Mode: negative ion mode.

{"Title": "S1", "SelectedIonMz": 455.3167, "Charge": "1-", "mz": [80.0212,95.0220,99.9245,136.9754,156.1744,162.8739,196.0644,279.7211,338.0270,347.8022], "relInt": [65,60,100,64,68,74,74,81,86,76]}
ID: Best ion formula, uncertain: C29H43O4-. Some main peaks are unassigned, so the spectrum may be mixed. Retention time: 9.7 min. Collision energy 60.

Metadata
Sample origin: Rattus norvegicus
Mass spectrometer: Thermo Q Exactive Orbitrap
Treatment: Rhododendron molle extract
Dose: 0.07875 g/kg body weight
Health: CCl4-induced liver fibrosis
Time: 2 weeks
Material: feces
Data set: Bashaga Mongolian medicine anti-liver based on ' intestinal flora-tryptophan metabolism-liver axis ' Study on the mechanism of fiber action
